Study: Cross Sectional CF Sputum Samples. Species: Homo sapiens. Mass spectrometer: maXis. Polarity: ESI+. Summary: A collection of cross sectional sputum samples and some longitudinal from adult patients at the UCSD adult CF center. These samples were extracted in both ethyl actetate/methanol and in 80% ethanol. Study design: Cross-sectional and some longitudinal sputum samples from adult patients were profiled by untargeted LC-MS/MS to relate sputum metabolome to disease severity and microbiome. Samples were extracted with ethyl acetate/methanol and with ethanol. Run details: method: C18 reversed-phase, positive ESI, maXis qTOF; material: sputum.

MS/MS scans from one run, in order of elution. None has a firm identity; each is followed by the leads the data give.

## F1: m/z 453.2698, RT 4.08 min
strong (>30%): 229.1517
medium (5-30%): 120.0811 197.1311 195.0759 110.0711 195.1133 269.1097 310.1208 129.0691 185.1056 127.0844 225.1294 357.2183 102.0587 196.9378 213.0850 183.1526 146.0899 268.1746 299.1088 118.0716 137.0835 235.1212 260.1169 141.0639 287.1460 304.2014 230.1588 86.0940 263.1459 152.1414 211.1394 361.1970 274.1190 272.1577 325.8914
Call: Small ions: 120.0811 C8H10N+. Commonly read as 120.0811 (phenylalanine immonium), though other structures fit.

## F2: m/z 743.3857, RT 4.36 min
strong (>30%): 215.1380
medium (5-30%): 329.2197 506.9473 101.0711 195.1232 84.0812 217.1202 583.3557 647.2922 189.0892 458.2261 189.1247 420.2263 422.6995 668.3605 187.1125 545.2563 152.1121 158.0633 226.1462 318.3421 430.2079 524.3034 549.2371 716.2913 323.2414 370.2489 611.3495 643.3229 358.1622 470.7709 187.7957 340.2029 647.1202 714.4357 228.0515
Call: Small ions: 101.0711 C4H9N2O+, 84.0812 C5H10N+.

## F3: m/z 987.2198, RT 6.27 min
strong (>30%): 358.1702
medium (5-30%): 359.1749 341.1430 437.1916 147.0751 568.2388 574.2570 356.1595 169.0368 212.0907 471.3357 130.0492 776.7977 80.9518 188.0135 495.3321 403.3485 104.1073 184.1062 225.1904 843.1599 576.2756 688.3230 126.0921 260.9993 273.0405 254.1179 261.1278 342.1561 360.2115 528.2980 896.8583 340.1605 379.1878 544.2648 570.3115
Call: Small ions: 130.0492 C5H8NO3+, 126.0921 C7H12NO+, 104.1073 C5H14NO+.

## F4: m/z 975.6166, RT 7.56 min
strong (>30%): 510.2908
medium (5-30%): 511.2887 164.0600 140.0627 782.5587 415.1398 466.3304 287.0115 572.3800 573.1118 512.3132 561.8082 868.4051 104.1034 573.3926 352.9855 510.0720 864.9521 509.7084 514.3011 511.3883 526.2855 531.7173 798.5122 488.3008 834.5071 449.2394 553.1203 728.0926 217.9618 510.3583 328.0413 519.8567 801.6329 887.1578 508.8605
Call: [M+NH4]+ of C53H83NO14; best candidate, uncertain: 001, RAD, COC1CC2CCC(C)C(O)(O2)C(=O)C(=O)N2CCCCC2C(=O)OC(C(C)CC2CCC(OCCO)C(OC)C2)CC(=O)C(C)C=C(C)C(O)C(OC)C(=O)C(C)CC(C)C=CC=CC=C1C. (p = 0.56).
Candidates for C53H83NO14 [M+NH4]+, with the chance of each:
- 001, RAD, COC1CC2CCC(C)C(O)(O2)C(=O)C(=O)N2CCCCC2C(=O)OC(C(C)CC2CCC(OCCO)C(OC)C2)CC(=O)C(C)C=C(C)C(O)C(OC)C(=O)C(C)CC(C)C=CC=CC=C1C, p=0.56
- something else, p=0.44
Peaks:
- m/z 415.1398 C22H23O8+
- m/z 449.2394 C21H37O10+
- m/z 466.3304 C30H44NO3+
- m/z 488.3008 C28H42NO6+
- m/z 510.2908 C23H44NO11+
- m/z 510.3583 C32H48NO4+
- m/z 511.3883 C32H51N2O3+
- m/z 514.3011 C26H44NO9+
- m/z 572.3800 C30H54NO9+
- m/z 798.5122 C46H72NO10+

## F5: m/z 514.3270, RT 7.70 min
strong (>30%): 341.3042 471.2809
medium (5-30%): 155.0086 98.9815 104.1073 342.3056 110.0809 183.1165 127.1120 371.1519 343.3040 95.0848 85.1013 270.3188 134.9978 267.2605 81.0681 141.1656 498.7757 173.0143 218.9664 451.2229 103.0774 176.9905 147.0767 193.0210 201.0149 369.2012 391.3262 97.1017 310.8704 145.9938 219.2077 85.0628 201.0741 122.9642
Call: Best ion formula, uncertain: C25H50NNaO6P+. This ion alone may not settle the call. (p = 0.65).
Peaks:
- m/z 85.1013 C6H13+
- m/z 95.0848 C7H11+
- m/z 97.1017 C7H13+
- m/z 104.1073 C5H14NO+
- m/z 127.1120 C8H15O+
- m/z 183.1165 C14H15+
- m/z 341.3042 C21H41O3+

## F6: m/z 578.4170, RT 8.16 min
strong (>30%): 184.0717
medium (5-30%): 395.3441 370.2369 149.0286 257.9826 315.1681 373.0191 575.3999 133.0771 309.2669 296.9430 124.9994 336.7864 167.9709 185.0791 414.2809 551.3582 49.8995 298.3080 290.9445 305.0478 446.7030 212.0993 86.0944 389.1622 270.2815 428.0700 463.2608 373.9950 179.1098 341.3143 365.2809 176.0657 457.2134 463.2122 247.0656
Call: Ion C30H61NO7P+, likely [M+H]+ of C30H60NO7P; structure open.

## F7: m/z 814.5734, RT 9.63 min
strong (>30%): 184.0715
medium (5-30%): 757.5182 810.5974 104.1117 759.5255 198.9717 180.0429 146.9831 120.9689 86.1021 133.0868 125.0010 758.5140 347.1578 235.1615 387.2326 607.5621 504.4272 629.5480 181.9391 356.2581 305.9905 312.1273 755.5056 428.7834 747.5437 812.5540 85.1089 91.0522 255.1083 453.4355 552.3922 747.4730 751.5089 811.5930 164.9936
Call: Best ion formula, uncertain: C48H81NO7P+. This ion alone may not settle the call.

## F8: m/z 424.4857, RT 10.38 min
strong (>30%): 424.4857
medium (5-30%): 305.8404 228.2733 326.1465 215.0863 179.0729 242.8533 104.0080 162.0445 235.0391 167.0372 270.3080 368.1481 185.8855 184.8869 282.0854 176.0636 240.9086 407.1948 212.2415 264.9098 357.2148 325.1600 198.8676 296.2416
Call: Best ion formula, uncertain: C29H62N+. This scan alone may not settle the call. Some main peaks are unassigned, so the spectrum may be mixed.

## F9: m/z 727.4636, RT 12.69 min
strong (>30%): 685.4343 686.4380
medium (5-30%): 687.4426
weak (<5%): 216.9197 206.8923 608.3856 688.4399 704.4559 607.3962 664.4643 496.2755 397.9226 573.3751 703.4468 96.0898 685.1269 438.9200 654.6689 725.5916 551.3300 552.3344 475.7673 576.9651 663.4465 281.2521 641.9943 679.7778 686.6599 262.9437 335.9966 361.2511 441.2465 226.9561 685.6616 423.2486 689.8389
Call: Best ion formula, uncertain: C41H69NaO7P+. This ion alone may not settle the call. Some main peaks are unassigned, so the spectrum may be mixed.
